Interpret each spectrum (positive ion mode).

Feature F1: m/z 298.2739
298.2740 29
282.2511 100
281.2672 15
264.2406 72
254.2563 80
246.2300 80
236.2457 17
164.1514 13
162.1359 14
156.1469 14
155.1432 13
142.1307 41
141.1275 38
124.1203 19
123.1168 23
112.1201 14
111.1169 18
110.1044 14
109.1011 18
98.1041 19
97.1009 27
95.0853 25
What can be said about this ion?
Best ion formula, uncertain: C18H36NO2+. Much of the strong signal is not assigned to this ion. It comes off at 15.5 min.

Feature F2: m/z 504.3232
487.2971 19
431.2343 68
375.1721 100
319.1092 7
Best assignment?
Best ion formula, uncertain: C29H47NO4P+. Estimated probability 0.59. It comes off at 15.6 min.
Candidates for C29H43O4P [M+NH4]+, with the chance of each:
- CC(C)(C)c1cc2c(c(C(C)(C)C)c1)OP(=O)(O)Oc1c(cc(C(C)(C)C)cc1C(C)(C)C)C2, p=47%
- something else, p=53%
Peaks:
- 319.1092 = C17H20O4P+
- 375.1721 = C21H28O4P+
- 431.2343 = C25H36O4P+
- 487.2971 = C29H44O4P+

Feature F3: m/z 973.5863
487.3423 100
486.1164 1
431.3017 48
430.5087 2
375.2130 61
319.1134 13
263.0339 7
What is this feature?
Best ion formula, uncertain: C58H87O8P2+. This scan alone may not settle the call. It comes off at 15.6 min.

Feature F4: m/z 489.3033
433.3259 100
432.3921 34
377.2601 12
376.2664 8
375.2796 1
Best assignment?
Ion formula C29H44O4P+; adduct and structure open. What was isolated is the M+2 isotope of that ion. It comes off at 15.7 min.

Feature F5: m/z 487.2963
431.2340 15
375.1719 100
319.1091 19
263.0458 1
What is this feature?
[M+H]+ of C29H43O4P; best candidate, uncertain: CC(C)(C)c1cc2c(c(C(C)(C)C)c1)OP(=O)(O)Oc1c(cc(C(C)(C)C)cc1C(C)(C)C)C2. Likely class: Organic phosphoric acids and derivatives. Estimated probability 0.54. It comes off at 15.7 min.
Candidates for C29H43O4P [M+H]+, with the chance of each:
- CC(C)(C)c1cc2c(c(C(C)(C)C)c1)OP(=O)(O)Oc1c(cc(C(C)(C)C)cc1C(C)(C)C)C2, p=54%
- CC(C)(C)c1ccc2c(C(C)(C)C)c1Cc1c(C(C)(C)C)ccc(c1C(C)(C)C)OP(=O)(O)O2, p=4%
- COP1(=O)Oc2c(cc(C(C)(C)C)cc2C(C)(C)C)-c2cc(C(C)(C)C)cc(C(C)(C)C)c2O1, p=4%
- CC(C)(C)c1cc2c(c(C(C)(C)C)c1)Cc1c(cc(C(C)(C)C)cc1C(C)(C)C)OP(=O)(O)O2, p=4%
- something else, p=34%
Peaks:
- 319.1091 = C17H20O4P+
- 375.1719 = C21H28O4P+
- 431.2340 = C25H36O4P+

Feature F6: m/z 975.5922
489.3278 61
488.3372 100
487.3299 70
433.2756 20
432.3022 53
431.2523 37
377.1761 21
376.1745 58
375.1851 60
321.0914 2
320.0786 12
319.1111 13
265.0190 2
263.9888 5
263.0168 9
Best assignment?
Best ion formula, uncertain: C58H87O8P2+. What was isolated is the M+2 isotope of that ion. Estimated probability 0.69. It comes off at 15.7 min.

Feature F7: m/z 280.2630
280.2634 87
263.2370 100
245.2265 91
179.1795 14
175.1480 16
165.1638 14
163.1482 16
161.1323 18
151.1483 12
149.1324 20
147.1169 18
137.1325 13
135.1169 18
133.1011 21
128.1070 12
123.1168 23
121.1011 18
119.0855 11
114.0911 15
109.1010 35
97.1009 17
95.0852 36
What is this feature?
Ion C18H34NO+, likely [M+H]+ of C18H33NO; structure open. Estimated probability 0.87. It comes off at 15.9 min.
Peaks:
- 95.0852 = C7H11+
- 97.1009 = C7H13+
- 109.1010 = C8H13+
- 114.0911 = C6H12NO+
- 119.0855 = C9H11+
- 121.1011 = C9H13+
- 123.1168 = C9H15+
- 128.1070 = C7H14NO+
- 133.1011 = C10H13+
- 135.1169 = C10H15+
- 137.1325 = C10H17+
- 147.1169 = C11H15+
- 149.1324 = C11H17+
- 151.1483 = C11H19+
- 163.1482 = C12H19+
- 165.1638 = C12H21+
- 179.1795 = C13H23+
- 245.2265 = C18H29+
- 263.2370 = C18H31O+
- 280.2634 = C18H34NO+ (precursor)

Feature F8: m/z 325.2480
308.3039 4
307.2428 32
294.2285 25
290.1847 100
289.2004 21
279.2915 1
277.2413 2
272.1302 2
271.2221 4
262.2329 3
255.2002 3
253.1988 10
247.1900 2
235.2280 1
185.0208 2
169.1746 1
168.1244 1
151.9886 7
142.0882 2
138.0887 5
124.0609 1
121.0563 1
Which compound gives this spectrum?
Best ion formula, uncertain: C18H33N2O3+. This scan alone may not settle the call. Much of the strong signal is not assigned to this ion. It comes off at 15.9 min.

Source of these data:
Species: Homo sapiens
Acquired on: LTQ Orbitrap Velos
Treatment: MERS-CoV delta35 mutant infection
Method: lipidomics, positive mode
Time: 12 hours
Material: Calu-3 2B4 cells
Project: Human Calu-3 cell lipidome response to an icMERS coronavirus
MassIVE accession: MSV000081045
